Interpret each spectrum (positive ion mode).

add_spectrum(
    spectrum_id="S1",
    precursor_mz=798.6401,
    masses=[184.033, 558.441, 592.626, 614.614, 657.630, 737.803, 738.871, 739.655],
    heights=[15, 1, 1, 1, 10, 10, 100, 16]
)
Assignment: Ion formula probably C46H89NO7P+. This scan alone may not settle the call. Much of the strong signal is not assigned to this ion. Elutes at 23.1 min.

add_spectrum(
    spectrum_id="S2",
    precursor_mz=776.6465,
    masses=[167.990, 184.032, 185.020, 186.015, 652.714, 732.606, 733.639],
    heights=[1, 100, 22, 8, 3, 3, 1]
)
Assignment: Tentatively the lipid PC O-36:1 (C44H88NO7P, [M+H]+). What was isolated is the M+2 isotope of that ion. Elutes at 23.2 min.

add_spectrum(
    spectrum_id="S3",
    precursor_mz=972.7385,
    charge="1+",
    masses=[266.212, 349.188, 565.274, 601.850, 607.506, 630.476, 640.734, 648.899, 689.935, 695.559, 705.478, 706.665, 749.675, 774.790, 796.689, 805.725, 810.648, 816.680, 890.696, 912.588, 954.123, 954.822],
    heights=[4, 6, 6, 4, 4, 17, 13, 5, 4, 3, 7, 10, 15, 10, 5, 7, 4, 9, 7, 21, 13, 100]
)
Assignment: Ion formula probably C54H102NO13+. This scan alone may not settle the call. Elutes at 23.2 min.

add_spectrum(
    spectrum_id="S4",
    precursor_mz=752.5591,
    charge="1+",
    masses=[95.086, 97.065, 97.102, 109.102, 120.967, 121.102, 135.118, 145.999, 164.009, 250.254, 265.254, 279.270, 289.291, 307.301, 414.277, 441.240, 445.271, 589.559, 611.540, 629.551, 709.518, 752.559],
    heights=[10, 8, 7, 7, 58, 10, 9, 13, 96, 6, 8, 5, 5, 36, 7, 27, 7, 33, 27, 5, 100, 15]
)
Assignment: Ion C41H80NNaO7P+, likely [M+Na]+ of C41H80NO7P; structure open. This scan alone may not settle the call. Elutes at 23.2 min.
Fragment ions: m/z 752.559 C41H80NNaO7P+ precursor | m/z 709.518 C39H75NaO7P+ (loss of C2H5N) | m/z 629.551 C39H74NaO4+ (loss of C2H6NO3P) | m/z 611.540 C39H72NaO3+ (loss of C2H8NO4P) | m/z 589.559 C39H73O3+ (loss of C2H7NNaO4P) | m/z 445.271 C21H43NaO6P+ | m/z 441.240 C21H39NaO6P+ | m/z 414.277 C20H42NNaO4P+ | m/z 307.301 C21H39O+ | m/z 289.291 C21H37+ | m/z 279.270 C19H35O+ | m/z 265.254 C18H33O+ | m/z 250.254 C17H32N+ | m/z 164.009 C2H8NNaO4P+ | m/z 145.999 C2H6NNaO3P+ | m/z 135.118 C10H15+ | m/z 121.102 C9H13+ | m/z 109.102 C8H13+ | m/z 97.102 C7H13+ | m/z 97.065 C6H9O+ | m/z 95.086 C7H11+

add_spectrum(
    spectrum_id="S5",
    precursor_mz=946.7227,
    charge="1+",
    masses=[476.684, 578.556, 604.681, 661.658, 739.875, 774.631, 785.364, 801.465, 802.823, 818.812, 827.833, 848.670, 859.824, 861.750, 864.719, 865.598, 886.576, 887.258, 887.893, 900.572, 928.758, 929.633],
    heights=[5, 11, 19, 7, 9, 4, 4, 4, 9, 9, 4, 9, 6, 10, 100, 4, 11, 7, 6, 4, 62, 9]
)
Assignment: Ion formula probably C52H100NO13+. Elutes at 23.3 min.

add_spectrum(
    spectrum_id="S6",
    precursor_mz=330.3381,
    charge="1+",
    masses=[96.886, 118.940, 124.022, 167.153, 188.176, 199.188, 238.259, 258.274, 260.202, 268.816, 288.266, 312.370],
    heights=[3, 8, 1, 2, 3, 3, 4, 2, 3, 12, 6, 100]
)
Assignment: Ion formula probably C20H44NO2+. Much of the strong signal is not assigned to this ion. Elutes at 23.3 min.

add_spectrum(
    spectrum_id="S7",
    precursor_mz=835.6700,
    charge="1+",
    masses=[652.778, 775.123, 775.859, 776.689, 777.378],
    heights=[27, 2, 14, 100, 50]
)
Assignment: Ion formula probably C47H93N2NaO6P+. This scan alone may not settle the call. Elutes at 23.3 min.

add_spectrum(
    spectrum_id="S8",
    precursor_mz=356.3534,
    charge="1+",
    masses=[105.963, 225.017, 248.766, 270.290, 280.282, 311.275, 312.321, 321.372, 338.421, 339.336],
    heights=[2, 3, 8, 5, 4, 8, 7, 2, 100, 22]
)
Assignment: Ion formula probably C22H46NO2+. Much of the strong signal is not assigned to this ion. Elutes at 23.4 min.

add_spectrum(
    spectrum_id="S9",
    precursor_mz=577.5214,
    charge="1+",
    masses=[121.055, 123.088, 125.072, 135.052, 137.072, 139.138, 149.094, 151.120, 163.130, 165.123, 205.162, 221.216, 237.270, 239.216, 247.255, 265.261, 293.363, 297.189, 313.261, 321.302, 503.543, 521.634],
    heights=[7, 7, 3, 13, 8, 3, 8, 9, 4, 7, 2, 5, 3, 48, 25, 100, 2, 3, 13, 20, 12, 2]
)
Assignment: The ion is C37H69O4+. This scan alone may not settle the call. Much of the strong signal is not assigned to this ion. Elutes at 23.4 min.

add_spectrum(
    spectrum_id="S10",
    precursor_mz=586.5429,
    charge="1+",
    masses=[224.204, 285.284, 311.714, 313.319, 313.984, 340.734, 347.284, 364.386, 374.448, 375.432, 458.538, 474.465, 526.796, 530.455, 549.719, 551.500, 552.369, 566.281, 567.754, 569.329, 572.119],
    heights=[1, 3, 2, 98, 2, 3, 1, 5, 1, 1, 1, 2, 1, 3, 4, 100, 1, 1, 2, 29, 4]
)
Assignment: The ion is C35H72NO5+. Elutes at 23.4 min.

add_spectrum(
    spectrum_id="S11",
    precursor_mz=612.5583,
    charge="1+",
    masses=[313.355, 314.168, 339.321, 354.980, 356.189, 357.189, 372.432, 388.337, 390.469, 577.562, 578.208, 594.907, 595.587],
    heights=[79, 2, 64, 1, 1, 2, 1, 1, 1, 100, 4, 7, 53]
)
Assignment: Ion formula probably C37H74NO5+. Much of the strong signal is not assigned to this ion. Elutes at 23.4 min.

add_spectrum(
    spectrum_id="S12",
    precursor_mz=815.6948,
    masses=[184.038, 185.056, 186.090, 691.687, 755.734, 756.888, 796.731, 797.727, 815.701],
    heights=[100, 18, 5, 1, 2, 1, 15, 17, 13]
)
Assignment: Tentatively the lipid SM 42:2;O2 (C47H93N2O6P, [M+H]+). What was isolated is the M+2 isotope of that ion. Elutes at 23.6 min.

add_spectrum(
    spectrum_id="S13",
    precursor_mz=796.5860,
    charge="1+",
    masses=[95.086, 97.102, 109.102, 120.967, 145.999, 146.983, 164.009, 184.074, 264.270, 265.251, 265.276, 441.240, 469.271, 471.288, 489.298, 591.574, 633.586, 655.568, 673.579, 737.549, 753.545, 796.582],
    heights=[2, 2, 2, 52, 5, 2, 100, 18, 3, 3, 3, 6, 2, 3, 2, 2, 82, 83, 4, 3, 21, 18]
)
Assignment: Ion formula probably C43H84NNaO8P+. Class: Glycerophospholipids. Elutes at 23.6 min.
Fragment ions: m/z 796.582 C43H84NNaO8P+ precursor | m/z 753.545 C41H79NaO8P+ (loss of C2H5N) | m/z 655.568 C41H76NaO4+ (loss of C2H8NO4P) | m/z 633.586 C41H77O4+ (loss of C2H7NNaO4P) | m/z 441.240 C21H39NaO6P+ | m/z 164.009 C2H8NNaO4P+ | m/z 145.999 C2H6NNaO3P+

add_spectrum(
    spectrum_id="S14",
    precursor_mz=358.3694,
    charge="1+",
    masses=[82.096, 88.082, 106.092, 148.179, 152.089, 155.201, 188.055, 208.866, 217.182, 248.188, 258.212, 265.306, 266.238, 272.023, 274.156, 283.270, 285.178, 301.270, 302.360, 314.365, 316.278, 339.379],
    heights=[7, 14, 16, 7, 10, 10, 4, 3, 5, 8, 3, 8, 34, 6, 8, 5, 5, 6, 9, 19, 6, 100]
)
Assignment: Ion formula probably C22H48NO2+. Elutes at 23.6 min.

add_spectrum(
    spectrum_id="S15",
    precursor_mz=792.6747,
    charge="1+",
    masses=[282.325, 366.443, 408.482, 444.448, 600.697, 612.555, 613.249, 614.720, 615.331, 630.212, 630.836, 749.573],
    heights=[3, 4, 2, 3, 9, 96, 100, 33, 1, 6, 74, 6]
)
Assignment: The ion is C48H90NO7+. This scan alone may not settle the call. Much of the strong signal is not assigned to this ion. Elutes at 23.6 min.

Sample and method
Source: Homo sapiens
Mass spectrometer: LTQ Orbitrap Velos
Study design: Lipidomics of human HEK293T cells to see how SARS-CoV-2 changes host lipids. Cells were either infected with SARS-CoV-2 or mock-infected, or transfected with individual viral proteins or an empty vector control.
Strain: HEK293T
Material: cells
Time: 48 h
Treatment: viral protein NSP13 plasmid
Data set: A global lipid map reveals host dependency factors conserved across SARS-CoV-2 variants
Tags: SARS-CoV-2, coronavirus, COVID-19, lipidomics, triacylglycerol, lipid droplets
